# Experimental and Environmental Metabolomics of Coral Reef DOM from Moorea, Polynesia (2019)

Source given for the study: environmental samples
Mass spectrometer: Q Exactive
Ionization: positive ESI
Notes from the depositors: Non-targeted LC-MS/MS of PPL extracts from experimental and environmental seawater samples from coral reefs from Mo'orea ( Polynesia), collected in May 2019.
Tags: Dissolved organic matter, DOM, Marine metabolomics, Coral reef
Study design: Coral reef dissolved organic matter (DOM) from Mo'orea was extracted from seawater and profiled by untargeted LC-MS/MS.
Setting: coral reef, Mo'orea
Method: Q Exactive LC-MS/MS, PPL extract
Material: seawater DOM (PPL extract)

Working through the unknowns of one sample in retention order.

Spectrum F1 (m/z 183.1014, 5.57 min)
81.070[17%] [C6H9+]; 83.049[23%] [C5H7O+]; 93.070[13%] [C7H9+]; 95.086[18%] [C7H11+]; 98.984[100%]; 101.060[25%] [C5H9O2+]; 109.065[18%] [C7H9O+]; 111.044[66%] [C6H7O2+]; 113.964[11%]; 123.081[28%] [C8H11O+]; 127.016[35%]; 129.055[49%]; 137.096[18%] [C9H13O+]; 138.128[30%]; 151.075[9%] [C9H11O2+]; 155.047[11%]; 165.091[14%] [C10H13O2+]; 183.102[20%] [C10H15O3+ (precursor)]
Annotation?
The ion is C10H15O3+. May be an in-source fragment. Estimated probability 0.99.

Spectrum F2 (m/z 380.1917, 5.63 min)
83.049[3%]; 101.060[3%]; 111.044[10%] [C6H7O2+]; 129.055[3%]; 155.070[27%] [C8H11O3+]; 173.081[100%] [C8H13O4+ from *CCOC(=O)CCCCC(=O)O]; 217.107[33%] [C10H17O5+ from *CCOCCOC(=O)CCCCC(=O)O]; 345.155[21%] [C16H25O8+]
Which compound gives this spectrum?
Likely O=C(O)CCCCC(=O)OCCOCCOC(=O)CCCCC(=O)O (C16H26O9, [M+NH4]+). Class: Carboxylic acids and derivatives. Estimated probability 0.79.
Candidates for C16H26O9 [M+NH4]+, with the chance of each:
- 0.79 O=C(O)CCCCC(=O)OCCOCCOC(=O)CCCCC(=O)O
- 0.21 something else

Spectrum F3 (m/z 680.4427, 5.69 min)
81.070[8%] [C6H9+]; 87.044[18%] [C4H7O2+]; 89.060[100%] [C4H9O2+]; 99.081[22%] [C6H11O+]; 107.070[2%]; 113.096[3%]; 131.070[5%] [C6H11O3+]; 133.086[70%] [C6H13O3+]; 143.107[8%] [C8H15O2+]; 175.097[2%]; 177.112[17%] [C8H17O4+]; 187.133[5%] [C10H19O3+]; 221.139[3%]; 231.159[2%]; 239.149[4%]; 283.175[4%]; 327.202[2%]; 663.417[7%] [C30H63O15+]
Best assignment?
Tentatively OCCOCCOCCOCCOCCOCCOCCCCOCCOCCOCCOCCOCCOCCOCCO or a related isomer (C30H62O15, [M+NH4]+). Estimated probability 0.52.
Candidates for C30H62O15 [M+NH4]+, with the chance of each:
- 0.30 CCOCCOCCOCCOCCOCCOCCOCCOCCOCCOCCOCCOCCOCCOCCO
- 0.17 OCCOCCOCCOCCOCCOCCOCCCCOCCOCCOCCOCCOCCOCCOCCO
- 0.53 something else

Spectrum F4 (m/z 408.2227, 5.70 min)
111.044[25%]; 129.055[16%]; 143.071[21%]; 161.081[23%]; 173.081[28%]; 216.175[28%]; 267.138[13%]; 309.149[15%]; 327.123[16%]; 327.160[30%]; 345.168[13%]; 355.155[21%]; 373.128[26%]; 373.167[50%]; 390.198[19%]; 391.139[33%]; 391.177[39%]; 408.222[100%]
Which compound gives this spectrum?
Tentative composition C18H34NO9+. A better scan would help confirm this. Much of the strong signal is not assigned to this ion.

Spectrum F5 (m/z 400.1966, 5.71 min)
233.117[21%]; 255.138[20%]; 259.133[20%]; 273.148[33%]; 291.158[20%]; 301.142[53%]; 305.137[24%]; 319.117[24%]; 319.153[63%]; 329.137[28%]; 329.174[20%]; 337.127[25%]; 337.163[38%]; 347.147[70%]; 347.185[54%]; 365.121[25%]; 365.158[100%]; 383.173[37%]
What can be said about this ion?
Ion C19H30NO8+, likely [M+NH4]+ of C19H26O8; structure open.

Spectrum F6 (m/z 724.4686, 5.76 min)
81.070[5%] [C6H9+]; 87.044[18%] [C4H7O2+]; 89.060[100%] [C4H9O2+]; 99.081[19%] [C6H11O+]; 113.096[4%]; 131.070[5%] [C6H11O3+]; 133.086[65%] [C6H13O3+]; 143.107[4%] [C8H15O2+]; 175.097[3%]; 177.112[16%] [C8H17O4+]; 187.133[2%]; 195.123[2%]; 221.139[2%]; 239.149[2%]; 283.175[3%]; 707.443[5%] [C32H67O16+]
Identity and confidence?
Tentative composition C32H70NO16+. Estimated probability 0.59.
Candidates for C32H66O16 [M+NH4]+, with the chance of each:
- 0.11 OCCOCCOCCOCCOCCOCCOCCOCCCCOCCOCCOCCOCCOCCOCCOCCO (in silico)
- 0.04 CCOCCOCCOCCOCCOCCOCCOCCOCCOCCOCCOCCOCCOCCOCCOCCO
- 0.85 something else

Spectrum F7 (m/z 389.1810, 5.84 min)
83.049[11%] [C5H7O+]; 83.086[4%]; 101.060[3%]; 111.044[17%] [C6H7O2+]; 113.060[3%]; 127.075[6%] [C7H11O2+]; 129.055[5%]; 155.070[100%] [C8H11O3+]; 173.081[26%] [C8H13O4+]; 199.096[3%]; 217.107[23%] [C10H17O5+]; 261.133[3%]; 345.155[5%] [C16H25O8+]; 389.181[24%] [C18H29O9+ (precursor)]
Annotation?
Tentative composition C18H29O9+. Estimated probability 0.85.

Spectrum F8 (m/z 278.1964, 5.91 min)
101.060[59%] [C5H9O2+]; 111.044[67%] [C6H7O2+]; 115.076[52%] [C6H11O2+]; 121.028[99%] [C7H5O2+]; 121.101[43%] [C9H13+]; 122.032[83%]; 129.055[44%]; 143.070[89%] [C7H11O3+]; 161.082[85%] [C7H13O4+]; 188.099[48%]; 218.090[51%]; 218.118[40%]; 232.106[43%]; 232.136[54%]; 243.160[39%] [C13H23O4+]; 260.099[57%]; 260.131[100%]; 260.166[53%]
What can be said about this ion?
Tentative composition C13H28NO5+. A better scan would help confirm this. Estimated probability 0.89.

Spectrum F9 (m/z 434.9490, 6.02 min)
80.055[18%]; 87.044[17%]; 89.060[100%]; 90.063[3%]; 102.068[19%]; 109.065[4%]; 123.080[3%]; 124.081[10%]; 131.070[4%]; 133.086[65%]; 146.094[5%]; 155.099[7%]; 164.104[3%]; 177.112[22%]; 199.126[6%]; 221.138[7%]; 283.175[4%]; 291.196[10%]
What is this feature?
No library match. Formula: undetermined. Fragments with one fitting formula: 133.086 C6H13O3+, 89.060 C4H9O2+, 87.044 C4H7O2+. Commonly read as 133.086 (polyethylene glycol unit), 89.060 (polyethylene glycol unit), though other structures fit.

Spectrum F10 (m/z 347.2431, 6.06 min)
81.070[30%] [C6H9+]; 83.086[20%] [C6H11+]; 93.070[33%] [C7H9+]; 95.086[26%] [C7H11+]; 105.070[17%] [C8H9+]; 107.086[36%] [C8H11+]; 109.065[31%] [C7H9O+]; 109.101[18%] [C8H13+]; 111.080[20%] [C7H11O+]; 119.086[20%] [C9H11+]; 121.101[34%] [C9H13+]; 131.086[19%] [C10H11+]; 133.101[16%] [C10H13+]; 139.112[29%] [C9H15O+]; 145.101[17%] [C11H13+]; 203.128[22%] [C10H19O4+]; 275.201[100%] [C18H27O2+]; 293.211[39%] [C18H29O3+]
What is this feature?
A weak lead: FA 18:1;O4, C18H34O6, [M+H]+. Estimated probability 0.68.

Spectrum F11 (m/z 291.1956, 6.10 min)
83.049[9%] [C5H7O+]; 93.070[5%] [C7H9+]; 101.060[56%] [C5H9O2+]; 109.065[13%] [C7H9O+]; 111.044[75%] [C6H7O2+]; 121.065[6%] [C8H9O+]; 123.080[5%] [C8H11O+]; 129.055[98%]; 131.086[7%] [C10H11+]; 145.101[6%] [C11H13+]; 147.065[100%]; 149.096[42%] [C10H13O+]; 157.101[5%] [C12H13+]; 161.096[5%] [C11H13O+]; 201.112[19%]; 217.159[9%] [C15H21O+]; 273.185[14%] [C18H25O2+]; 291.196[66%] [C18H27O3+ (precursor)]
Identity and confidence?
The ion is C18H27O3+. Estimated probability 0.99.

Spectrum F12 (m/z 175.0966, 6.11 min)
83.049[21%] [C5H7O+]; 97.065[14%] [C6H9O+]; 111.044[92%] [C6H7O2+]; 115.075[100%] [C6H11O2+ from *CCCCC(=O)OC]; 129.055[54%]; 143.070[32%] [C7H11O3+]; 161.081[24%] [C7H13O4+]
What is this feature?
Likely Dimethyl adipate, COC(=O)CCCCC(=O)OC (C8H14O4, [M+H]+). Estimated probability 0.75.
Candidates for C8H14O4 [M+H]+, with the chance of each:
- 0.75 Dimethyl adipate, COC(=O)CCCCC(=O)OC
- 0.25 something else

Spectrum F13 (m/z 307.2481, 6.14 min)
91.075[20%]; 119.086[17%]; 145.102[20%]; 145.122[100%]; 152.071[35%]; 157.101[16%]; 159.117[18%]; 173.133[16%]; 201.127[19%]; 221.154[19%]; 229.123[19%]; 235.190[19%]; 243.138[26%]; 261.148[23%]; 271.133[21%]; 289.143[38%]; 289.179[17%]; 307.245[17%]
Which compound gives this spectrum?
Tentative composition C16H35O5+. A better scan would help confirm this.

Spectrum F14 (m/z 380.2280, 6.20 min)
83.049[6%] [C5H7O+]; 97.065[3%]; 111.044[29%] [C6H7O2+]; 113.060[6%] [C6H9O2+]; 115.075[16%] [C6H11O2+]; 129.055[11%]; 130.086[2%]; 131.070[2%]; 143.070[82%] [C7H11O3+]; 147.065[2%]; 161.081[100%] [C7H13O4+]; 173.081[3%]; 233.138[4%] [C11H21O5+]; 345.169[3%]; 363.143[2%]; 363.181[2%]
What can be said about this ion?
Ion C17H34NO8+, likely [M+NH4]+ of C17H30O8; structure open. Estimated probability 0.87.

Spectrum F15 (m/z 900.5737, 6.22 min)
81.070[5%] [C6H9+]; 87.044[20%] [C4H7O2+]; 89.060[100%] [C4H9O2+]; 99.080[10%] [C6H11O+]; 113.096[4%] [C7H13O+]; 117.091[2%]; 131.070[4%] [C6H11O3+]; 133.086[68%] [C6H13O3+]; 143.107[4%]; 177.112[15%] [C8H17O4+]; 221.138[3%]; 239.149[2%]
Annotation?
Tentative composition C40H86NO20+. Estimated probability 0.51.

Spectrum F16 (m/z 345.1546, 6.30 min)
81.070[8%] [C6H9+]; 85.029[13%] [C4H5O2+]; 95.049[7%] [C6H7O+]; 107.086[5%] [C8H11+]; 109.065[19%] [C7H9O+]; 111.044[12%] [C6H7O2+]; 121.101[5%] [C9H13+]; 123.080[11%] [C8H11O+]; 127.039[7%] [C6H7O3+]; 127.075[6%] [C7H11O2+]; 145.050[100%] [C6H9O4+]; 149.096[7%] [C10H13O+]; 155.070[16%] [C8H11O3+]; 173.081[11%] [C8H13O4+]; 199.096[20%] [C10H15O4+]; 217.107[15%] [C10H17O5+]; 273.185[10%]; 291.196[40%]
Which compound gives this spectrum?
Ion C16H25O8+, likely [M+H]+ of C16H24O8; structure open. Estimated probability 0.83.

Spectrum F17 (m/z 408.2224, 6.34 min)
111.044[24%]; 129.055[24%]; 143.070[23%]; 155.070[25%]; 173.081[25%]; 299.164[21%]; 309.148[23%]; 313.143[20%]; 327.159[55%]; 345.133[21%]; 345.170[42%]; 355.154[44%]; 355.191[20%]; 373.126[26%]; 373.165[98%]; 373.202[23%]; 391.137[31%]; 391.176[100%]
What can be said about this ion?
The ion is C18H34NO9+. A better scan would help confirm this. Much of the strong signal is not assigned to this ion.

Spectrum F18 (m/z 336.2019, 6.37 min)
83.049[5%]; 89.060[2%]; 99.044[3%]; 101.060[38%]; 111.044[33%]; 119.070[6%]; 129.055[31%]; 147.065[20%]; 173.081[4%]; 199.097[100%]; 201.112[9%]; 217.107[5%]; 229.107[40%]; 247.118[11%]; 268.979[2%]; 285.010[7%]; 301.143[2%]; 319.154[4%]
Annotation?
Ion C15H30NO7+, likely [M+NH4]+ of C15H26O7; structure open. Much of the strong signal is not assigned to this ion.

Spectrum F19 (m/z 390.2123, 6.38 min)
81.070[14%] [C6H9+]; 83.049[9%] [C5H7O+]; 93.070[10%] [C7H9+]; 95.049[11%] [C6H7O+]; 109.065[38%] [C7H9O+]; 111.044[26%] [C6H7O2+]; 123.081[20%] [C8H11O+]; 129.055[15%]; 140.071[10%]; 155.070[44%] [C8H11O3+]; 173.081[100%] [C8H13O4+]; 237.147[11%]; 273.185[15%]; 291.196[89%]; 309.206[17%]; 327.218[11%]; 345.228[13%]; 373.188[81%]
Which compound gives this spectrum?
Ion C18H32NO8+, likely [M+NH4]+ of C18H28O8; structure open. Estimated probability 0.83.

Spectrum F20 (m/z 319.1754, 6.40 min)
83.049[8%] [C5H7O+]; 101.060[52%] [C5H9O2+]; 111.044[41%] [C6H7O2+]; 119.070[5%] [C5H11O3+]; 119.085[3%]; 129.055[36%]; 147.065[23%]; 155.107[4%] [C9H15O2+]; 156.110[5%]; 171.116[2%]; 199.097[100%] [C10H15O4+]; 201.112[5%] [C10H17O4+]; 217.107[3%]; 229.107[18%] [C11H17O5+]; 255.138[3%]; 273.149[4%]; 301.144[4%]; 301.180[3%]
Best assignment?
Ion C15H27O7+, likely [M+H]+ of C15H26O7; structure open. Estimated probability 0.89.

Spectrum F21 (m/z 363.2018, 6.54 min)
83.049[14%] [C5H7O+]; 99.044[9%] [C5H7O2+]; 101.060[51%] [C5H9O2+]; 111.044[82%] [C6H7O2+]; 129.055[100%]; 145.086[10%] [C7H13O3+]; 147.065[68%]; 173.081[9%] [C8H13O4+]; 183.102[10%] [C10H15O3+]; 201.076[16%] [C9H13O5+]; 201.112[32%] [C10H17O4+]; 202.115[9%]; 273.133[40%] [C13H21O6+]; 299.164[11%]; 317.175[8%]; 327.159[10%]; 345.170[15%]; 346.160[18%]
What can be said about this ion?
Ion C17H31O8+, likely [M+H]+ of C17H30O8; structure open. Estimated probability 0.82.

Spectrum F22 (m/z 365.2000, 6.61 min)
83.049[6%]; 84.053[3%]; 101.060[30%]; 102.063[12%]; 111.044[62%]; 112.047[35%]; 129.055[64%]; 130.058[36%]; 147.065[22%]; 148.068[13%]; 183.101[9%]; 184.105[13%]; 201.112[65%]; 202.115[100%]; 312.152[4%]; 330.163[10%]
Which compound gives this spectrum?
The ion is C16H30NO8+. What was isolated is the M+1 isotope of that ion. Estimated probability 0.95.

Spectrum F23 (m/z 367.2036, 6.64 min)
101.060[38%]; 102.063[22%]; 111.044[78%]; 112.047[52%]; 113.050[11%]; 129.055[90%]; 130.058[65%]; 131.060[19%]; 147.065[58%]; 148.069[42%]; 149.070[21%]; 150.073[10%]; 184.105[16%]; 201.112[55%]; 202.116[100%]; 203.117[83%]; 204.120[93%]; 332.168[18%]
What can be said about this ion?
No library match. Formula: undetermined. Fragments with one fitting formula: 111.044 C6H7O2+, 101.060 C5H9O2+.

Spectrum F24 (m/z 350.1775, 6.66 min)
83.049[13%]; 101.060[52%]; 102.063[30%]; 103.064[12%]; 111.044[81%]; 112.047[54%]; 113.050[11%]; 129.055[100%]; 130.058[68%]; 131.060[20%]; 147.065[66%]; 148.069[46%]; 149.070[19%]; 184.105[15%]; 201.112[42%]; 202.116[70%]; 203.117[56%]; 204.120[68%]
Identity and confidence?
Reads as magnesium adduct ion (MgC12H28N3O7+). Estimated probability 0.51.

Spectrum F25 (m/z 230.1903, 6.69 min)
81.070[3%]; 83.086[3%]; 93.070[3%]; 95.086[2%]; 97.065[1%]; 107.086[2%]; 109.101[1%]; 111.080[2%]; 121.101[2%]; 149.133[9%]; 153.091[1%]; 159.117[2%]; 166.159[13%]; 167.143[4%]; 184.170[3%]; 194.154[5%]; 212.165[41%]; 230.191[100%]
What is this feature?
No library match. Formula: undetermined. Fragments with one fitting formula: 149.133 C11H17+, 121.101 C9H13+, 107.086 C8H11+, 93.070 C7H9+, 83.086 C6H11+, 81.070 C6H9+.
